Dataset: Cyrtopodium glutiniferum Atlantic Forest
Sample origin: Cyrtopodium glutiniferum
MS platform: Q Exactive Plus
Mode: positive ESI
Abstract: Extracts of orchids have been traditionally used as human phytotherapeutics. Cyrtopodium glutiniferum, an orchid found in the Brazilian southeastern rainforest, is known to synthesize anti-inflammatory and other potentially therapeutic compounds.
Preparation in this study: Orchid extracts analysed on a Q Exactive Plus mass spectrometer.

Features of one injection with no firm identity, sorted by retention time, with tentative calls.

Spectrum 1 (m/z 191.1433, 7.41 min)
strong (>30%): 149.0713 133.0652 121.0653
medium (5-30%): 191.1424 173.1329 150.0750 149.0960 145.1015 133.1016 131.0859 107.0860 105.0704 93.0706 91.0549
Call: The ion is C13H19O+.

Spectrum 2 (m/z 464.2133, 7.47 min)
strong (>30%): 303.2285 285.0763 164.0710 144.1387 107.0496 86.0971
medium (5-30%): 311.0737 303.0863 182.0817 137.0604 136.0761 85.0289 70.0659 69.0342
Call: Best ion formula, uncertain: C20H34NO11+.
Peak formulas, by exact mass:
  182.0817: C9H12NO3+
  164.0710: C9H10NO2+
  137.0604: C8H9O2+
  107.0496: C7H7O+
  85.0289: C4H5O2+
  69.0342: C4H5O+

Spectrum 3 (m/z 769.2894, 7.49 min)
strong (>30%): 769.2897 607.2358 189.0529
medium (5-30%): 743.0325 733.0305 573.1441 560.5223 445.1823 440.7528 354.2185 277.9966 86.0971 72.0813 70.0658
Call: Small ions: 86.0971 C5H12N+, 72.0813 C4H10N+, 70.0658 C4H8N+. Commonly read as 86.0971 (leucine or isoleucine immonium), 70.0658 (proline immonium), though other structures fit.

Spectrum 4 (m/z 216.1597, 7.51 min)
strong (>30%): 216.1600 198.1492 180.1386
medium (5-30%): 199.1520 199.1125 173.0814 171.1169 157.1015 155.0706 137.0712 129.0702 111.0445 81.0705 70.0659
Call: Ion C11H22NO3+, likely [M+H]+ of C11H21NO3; structure open.
Peak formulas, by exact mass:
  216.1600: precursor
  198.1492: C11H20NO2+
  180.1386: C11H18NO+
  111.0445: C6H7O2+
  81.0705: C6H9+
  70.0659: C4H8N+

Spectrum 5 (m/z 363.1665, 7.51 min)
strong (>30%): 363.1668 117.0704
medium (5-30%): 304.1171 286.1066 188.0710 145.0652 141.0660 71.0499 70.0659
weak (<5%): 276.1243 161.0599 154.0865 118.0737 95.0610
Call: Ion C17H23N4O5+, likely [M+H]+ of C17H22N4O5; structure open.
Peak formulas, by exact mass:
  363.1668: precursor
  304.1171: C14H16N4O4+•
  286.1066: C14H14N4O3+•
  276.1243: C15H18NO4+
  188.0710: C11H10NO2+
  161.0599: C10H9O2+
  154.0865: C8H12NO2+
  145.0652: C10H9O+
  141.0660: C6H9N2O2+
  117.0704: C9H9+
  95.0610: C5H7N2+
  71.0499: C4H7O+
  70.0659: C4H8N+

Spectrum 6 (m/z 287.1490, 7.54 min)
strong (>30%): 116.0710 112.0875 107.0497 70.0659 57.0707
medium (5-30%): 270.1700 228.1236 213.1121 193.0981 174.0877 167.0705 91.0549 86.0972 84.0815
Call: Small ions: 116.0710 C5H10NO2+, 112.0875 C5H10N3+, 107.0497 C7H7O+, 91.0549 C7H7+, 86.0972 C5H12N+, 84.0815 C5H10N+. Commonly read as 91.0549 (benzyl or tropylium), 86.0972 (leucine or isoleucine immonium), 84.0815 (lysine or pipecolate immonium), though other structures fit.

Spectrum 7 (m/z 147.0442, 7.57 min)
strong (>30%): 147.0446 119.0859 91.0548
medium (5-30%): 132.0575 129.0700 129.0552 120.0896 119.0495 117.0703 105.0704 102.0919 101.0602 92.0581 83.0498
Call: The ion is C9H7O2+. May be an in-source fragment.

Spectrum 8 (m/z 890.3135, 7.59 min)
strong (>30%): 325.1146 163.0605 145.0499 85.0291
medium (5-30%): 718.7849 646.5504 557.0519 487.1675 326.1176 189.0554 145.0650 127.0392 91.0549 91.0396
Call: Small ions: 145.0650 C10H9O+, 127.0392 C6H7O3+, 91.0549 C7H7+, 91.0396 C3H7O3+, 85.0291 C4H5O2+.
